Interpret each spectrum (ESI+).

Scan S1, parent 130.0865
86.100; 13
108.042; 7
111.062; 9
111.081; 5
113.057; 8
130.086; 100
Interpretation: The ion is C6H12NO2+. Elutes at 7.3 min.

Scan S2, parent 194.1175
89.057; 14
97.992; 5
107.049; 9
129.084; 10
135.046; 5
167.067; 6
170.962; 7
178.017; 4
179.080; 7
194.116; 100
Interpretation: The ion is C11H16NO2+. This scan alone may not settle the call. Elutes at 7.1 min.

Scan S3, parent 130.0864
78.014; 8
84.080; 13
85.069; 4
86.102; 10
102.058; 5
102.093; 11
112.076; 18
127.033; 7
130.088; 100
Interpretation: The ion is C6H12NO2+. Elutes at 7.0 min.

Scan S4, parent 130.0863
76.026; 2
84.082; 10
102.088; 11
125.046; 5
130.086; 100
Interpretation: Ion C6H12NO2+, likely [M+H]+ of C6H11NO2; structure open. Elutes at 6.9 min.

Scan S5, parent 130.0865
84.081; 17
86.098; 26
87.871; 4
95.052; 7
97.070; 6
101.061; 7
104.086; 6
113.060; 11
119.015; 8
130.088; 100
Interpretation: Neutral losses: NH3 to 113.060, CO2 to 86.098, CH2O2 to 84.081. Tentative formulas, best first: C6H12NO2+, score 0.89. The first would be C6H11NO2 as [M+H]+. Assuming C6H12NO2+: main product ions: 113.060 C6H9O2+, 101.061 C5H9O2+, 86.098 C5H12N+, 84.081 C5H10N+. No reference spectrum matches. Elutes at 7.0 min.

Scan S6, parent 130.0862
84.081; 29 <C5H10N+>
86.097; 15 <C5H12N+>
87.060; 12
95.051; 10
112.073; 8
130.088; 100 <precursor>
Interpretation: Ion C6H12NO2+, likely [M+H]+ of C6H11NO2; structure open. Estimated probability 0.74. Elutes at 7.4 min.
Ranked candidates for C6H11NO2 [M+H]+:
Coronamic acid, CCC1CC1(N)C(=O)O: 0.05
Nipecotic acid, O=C(O)C1CCCNC1: 0.04
4-amino-2-methylpent-4-enoic acid, C=C(N)CC(C)C(=O)O: 0.03
other: 0.88

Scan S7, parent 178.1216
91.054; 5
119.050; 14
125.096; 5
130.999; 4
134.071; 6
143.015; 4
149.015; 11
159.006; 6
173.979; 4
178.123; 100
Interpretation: The ion is C11H16NO+. This scan alone may not settle the call. Elutes at 7.1 min.

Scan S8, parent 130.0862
84.080; 13 <C5H10N+>
85.088; 7
86.098; 8 <C5H12N+>
87.044; 6 <C4H7O2+>
95.018; 7
102.092; 6 <C5H12NO+>
106.957; 5
112.078; 4
113.058; 6
130.087; 100 <precursor>
Interpretation: Ion C6H12NO2+, likely [M+H]+ of C6H11NO2; structure open. Estimated probability 0.86. Elutes at 7.2 min.
Ranked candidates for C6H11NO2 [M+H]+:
Nipecotic acid, O=C(O)C1CCCNC1: 0.13
N-[(2S)-1-hydroxy-3-methylbut-3-en-2-yl]formamide, C=C(C)C(CO)NC=O: 0.05
other: 0.82

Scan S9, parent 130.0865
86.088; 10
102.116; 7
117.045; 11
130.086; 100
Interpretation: Best ion formula, uncertain: C6H12NO2+. Elutes at 6.8 min.

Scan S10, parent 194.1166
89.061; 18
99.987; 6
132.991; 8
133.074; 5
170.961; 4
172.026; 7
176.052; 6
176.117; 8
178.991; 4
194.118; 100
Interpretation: Best ion formula, uncertain: C11H16NO2+. This scan alone may not settle the call. Elutes at 7.1 min.

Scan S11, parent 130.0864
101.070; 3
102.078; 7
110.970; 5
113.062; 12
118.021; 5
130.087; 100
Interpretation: Best ion formula, uncertain: C6H12NO2+. Elutes at 6.6 min.

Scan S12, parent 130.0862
84.082; 4 <C5H10N+>
86.096; 16 <C5H12N+>
102.088; 2
112.077; 4 <C6H10NO+>
113.053; 7
130.087; 100 <precursor>
Interpretation: Ion C6H12NO2+, likely [M+H]+ of C6H11NO2; structure open. Estimated probability 0.89. Elutes at 7.0 min.

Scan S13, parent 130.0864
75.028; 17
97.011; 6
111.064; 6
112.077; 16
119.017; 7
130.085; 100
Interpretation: Ion C6H12NO2+, likely [M+H]+ of C6H11NO2; structure open. Elutes at 7.0 min.

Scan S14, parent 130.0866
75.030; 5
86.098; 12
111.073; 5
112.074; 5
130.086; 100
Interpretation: Ion C6H12NO2+, likely [M+H]+ of C6H11NO2; structure open. Elutes at 7.1 min.

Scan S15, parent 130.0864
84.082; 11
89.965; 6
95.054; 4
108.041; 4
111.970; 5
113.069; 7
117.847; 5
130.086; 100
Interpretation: Ion C6H12NO2+, likely [M+H]+ of C6H11NO2; structure open. Elutes at 7.1 min.

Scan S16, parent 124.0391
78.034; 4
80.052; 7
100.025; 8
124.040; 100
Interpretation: Ion C6H6NO2+, likely [M+H]+ of C6H5NO2; structure open. Elutes at 6.9 min.

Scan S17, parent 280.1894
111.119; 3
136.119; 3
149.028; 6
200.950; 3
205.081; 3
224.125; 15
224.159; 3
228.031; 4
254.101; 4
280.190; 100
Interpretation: Best ion formula, uncertain: C16H26NO3+. This scan alone may not settle the call. Elutes at 7.4 min.

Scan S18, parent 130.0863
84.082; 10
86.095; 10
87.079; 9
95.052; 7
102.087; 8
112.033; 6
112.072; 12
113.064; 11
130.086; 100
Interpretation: Ion C6H12NO2+, likely [M+H]+ of C6H11NO2; structure open. Elutes at 7.1 min.

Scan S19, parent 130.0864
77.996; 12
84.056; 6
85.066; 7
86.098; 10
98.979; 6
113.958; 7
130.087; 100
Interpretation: Best ion formula, uncertain: C6H12NO2+. Elutes at 6.7 min.

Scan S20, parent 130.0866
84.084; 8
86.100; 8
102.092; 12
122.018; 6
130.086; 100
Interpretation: Ion C6H12NO2+, likely [M+H]+ of C6H11NO2; structure open. Elutes at 6.9 min.

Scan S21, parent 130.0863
84.082; 16 <C5H10N+>
86.093; 7
97.006; 5
112.989; 6
113.059; 6 <C6H9O2+>
130.087; 100 <precursor>
Interpretation: Ion C6H12NO2+, likely [M+H]+ of C6H11NO2; structure open. Estimated probability 0.76. Elutes at 7.4 min.
Ranked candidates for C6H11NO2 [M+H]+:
cycloleucine, NC1(C(=O)O)CCCC1: 0.26
2-amino-3-methylpent-3-enoic acid, CC=C(C)C(N)C(=O)O: 0.04
other: 0.70

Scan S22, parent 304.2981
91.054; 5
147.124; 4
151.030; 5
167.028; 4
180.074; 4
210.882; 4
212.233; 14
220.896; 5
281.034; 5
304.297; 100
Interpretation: The ion is C21H38N+. This scan alone may not settle the call. Elutes at 7.3 min.

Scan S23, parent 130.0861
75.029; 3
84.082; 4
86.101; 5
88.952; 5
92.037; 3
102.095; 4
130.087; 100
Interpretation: Best ion formula, uncertain: C6H12NO2+. Elutes at 7.4 min.

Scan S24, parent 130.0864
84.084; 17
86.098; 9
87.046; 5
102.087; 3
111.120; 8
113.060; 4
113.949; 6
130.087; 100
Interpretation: The ion is C6H12NO2+. Elutes at 7.1 min.

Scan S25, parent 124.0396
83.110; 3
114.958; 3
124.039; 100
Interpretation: Best ion formula, uncertain: C6H6NO2+. This scan alone may not settle the call. Elutes at 7.5 min.

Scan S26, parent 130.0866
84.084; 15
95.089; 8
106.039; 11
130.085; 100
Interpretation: Best ion formula, uncertain: C6H12NO2+. Elutes at 6.6 min.

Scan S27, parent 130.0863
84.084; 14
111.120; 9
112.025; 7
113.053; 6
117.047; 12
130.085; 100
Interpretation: The ion is C6H12NO2+. Elutes at 6.7 min.

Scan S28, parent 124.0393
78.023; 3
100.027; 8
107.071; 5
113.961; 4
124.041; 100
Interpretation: Best ion formula, uncertain: C6H6NO2+. This scan alone may not settle the call. Elutes at 6.9 min.

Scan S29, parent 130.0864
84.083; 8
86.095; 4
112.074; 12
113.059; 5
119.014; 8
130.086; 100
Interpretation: Ion C6H12NO2+, likely [M+H]+ of C6H11NO2; structure open. Elutes at 7.3 min.

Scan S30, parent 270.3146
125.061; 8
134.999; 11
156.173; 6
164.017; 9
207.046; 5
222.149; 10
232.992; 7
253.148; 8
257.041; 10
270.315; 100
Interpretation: Best ion formula, uncertain: C18H40N+. Elutes at 7.1 min.

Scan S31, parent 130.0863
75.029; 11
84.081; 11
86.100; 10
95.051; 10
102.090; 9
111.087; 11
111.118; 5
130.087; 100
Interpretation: Ion C6H12NO2+, likely [M+H]+ of C6H11NO2; structure open. Elutes at 6.8 min.

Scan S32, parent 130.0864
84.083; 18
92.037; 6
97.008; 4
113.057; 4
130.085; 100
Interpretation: The ion is C6H12NO2+. Elutes at 7.1 min.

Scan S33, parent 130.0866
85.043; 6
111.120; 5
112.074; 12 <C6H10NO+>
130.086; 100 <precursor>
Interpretation: Ion C6H12NO2+, likely [M+H]+ of C6H11NO2; structure open. Estimated probability 0.90. Elutes at 7.0 min.

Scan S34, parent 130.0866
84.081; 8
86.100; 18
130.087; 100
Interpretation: The ion is C6H12NO2+. This scan alone may not settle the call. Elutes at 6.6 min.

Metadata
Acquired on: maXis
Study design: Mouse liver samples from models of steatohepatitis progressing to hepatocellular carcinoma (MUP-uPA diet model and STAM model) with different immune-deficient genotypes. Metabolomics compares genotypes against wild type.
Run type: blank
Title: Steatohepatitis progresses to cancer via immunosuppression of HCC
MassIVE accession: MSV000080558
